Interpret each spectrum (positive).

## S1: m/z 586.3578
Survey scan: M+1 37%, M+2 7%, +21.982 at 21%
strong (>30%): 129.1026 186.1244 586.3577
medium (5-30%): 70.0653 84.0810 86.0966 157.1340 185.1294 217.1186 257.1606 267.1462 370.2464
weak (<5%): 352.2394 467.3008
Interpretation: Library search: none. No formula scored well. Low-mass fragments fit 157.1340 C8H17N2O+, 129.1026 C6H13N2O+, 86.0966 C5H12N+, 84.0810 C5H10N+, 70.0653 C4H8N+. Observed at 9.1 min. Energy setting: 30.

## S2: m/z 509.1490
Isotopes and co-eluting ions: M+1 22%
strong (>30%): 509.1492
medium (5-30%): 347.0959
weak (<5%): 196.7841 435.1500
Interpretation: Tentative composition C18H30NaO15+. Confidence 0.88. Observed at 9.2 min. Energy setting: 30.
Assigned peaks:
- 509.1492 precursor
- 435.1500 C18H27O12+
- 347.0959 C12H20NaO10+

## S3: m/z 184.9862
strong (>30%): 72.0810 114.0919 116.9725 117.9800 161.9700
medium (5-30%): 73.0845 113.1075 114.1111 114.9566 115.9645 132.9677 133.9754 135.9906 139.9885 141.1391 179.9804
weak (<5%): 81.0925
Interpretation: Reads as inorganic or metal-containing ion. Confidence 0.80. Observed at 9.2 min. Energy setting: 30.

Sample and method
Species: Homo sapiens
Instrument: Thermo Q Exactive Plus Orbitrap
Time: time point 9
Method: HILIC, positive mode
Material: jejunum lumen supernatant
Sample: factor: Time point 9
Title: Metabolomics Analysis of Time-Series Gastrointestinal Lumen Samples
